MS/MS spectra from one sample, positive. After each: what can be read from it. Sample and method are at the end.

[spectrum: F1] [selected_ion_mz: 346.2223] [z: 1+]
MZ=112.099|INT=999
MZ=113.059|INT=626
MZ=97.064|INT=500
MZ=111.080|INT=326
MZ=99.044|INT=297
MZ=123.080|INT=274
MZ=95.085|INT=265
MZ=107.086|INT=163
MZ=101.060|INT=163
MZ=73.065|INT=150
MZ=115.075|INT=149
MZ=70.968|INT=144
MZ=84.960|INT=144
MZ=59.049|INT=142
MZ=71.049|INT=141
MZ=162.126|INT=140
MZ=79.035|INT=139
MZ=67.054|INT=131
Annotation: Tentative composition C17H32NO6+. The call may need more than this one scan. Estimated probability 0.74. Observed at 530 s. CE 35.
Peak assignments: 162.126 C11H16N+ | 123.080 C8H11O+ | 115.075 C6H11O2+ | 113.059 C6H9O2+ | 111.080 C7H11O+ | 107.086 C8H11+ | 101.060 C5H9O2+ | 99.044 C5H7O2+ | 97.064 C6H9O+ | 95.085 C7H11+ | 73.065 C4H9O+ | 71.049 C4H7O+ | 67.054 C5H7+ | 59.049 C3H7O+

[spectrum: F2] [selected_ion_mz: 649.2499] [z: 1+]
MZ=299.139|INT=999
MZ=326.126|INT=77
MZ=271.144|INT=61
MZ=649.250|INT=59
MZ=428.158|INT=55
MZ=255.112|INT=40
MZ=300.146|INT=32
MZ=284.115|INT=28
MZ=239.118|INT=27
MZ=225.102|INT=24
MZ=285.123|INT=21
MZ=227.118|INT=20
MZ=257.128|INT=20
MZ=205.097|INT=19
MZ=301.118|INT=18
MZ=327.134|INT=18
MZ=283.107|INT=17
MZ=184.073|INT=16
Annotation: Formula candidates: C24H47N2O14P2+ 0.08. Observed at 527 s. CE 35.

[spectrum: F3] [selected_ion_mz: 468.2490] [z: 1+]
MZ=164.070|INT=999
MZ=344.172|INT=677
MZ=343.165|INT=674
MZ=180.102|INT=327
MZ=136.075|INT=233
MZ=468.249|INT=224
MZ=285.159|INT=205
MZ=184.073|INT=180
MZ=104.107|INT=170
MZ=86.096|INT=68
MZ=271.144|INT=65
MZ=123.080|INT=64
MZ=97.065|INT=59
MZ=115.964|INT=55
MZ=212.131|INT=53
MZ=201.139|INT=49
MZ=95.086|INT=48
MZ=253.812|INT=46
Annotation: Formula candidates: C26H34N3O5+ 0.87. Top candidate: [M+H]+ of C26H33N3O5. Under C26H34N3O5+: fragment formulas: 343.165 C19H23N2O4+, 285.159 C17H21N2O2+, 271.144 C16H19N2O2+, 180.102 C10H14NO2+, 164.070 C9H10NO2+, 136.075 C8H10NO+, 123.080 C8H11O+, 104.107 C5H14NO+, 97.065 C6H9O+, 95.086 C7H11+, 86.096 C5H12N+. Observed at 525 s. CE 35.

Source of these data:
Organism or sample type: Homo sapiens
MS platform: Thermo Orbitrap Fusion Lumos Tribrid
Sample metadata: material: bone marrow serum; method: reversed-phase positive; treatment: CD19 CAR T cell therapy; clinical group: leukemia, short-term responder to CD19 CAR T therapy; time: day 28 after CAR T infusion; sample source: Bone marrow serum
Study: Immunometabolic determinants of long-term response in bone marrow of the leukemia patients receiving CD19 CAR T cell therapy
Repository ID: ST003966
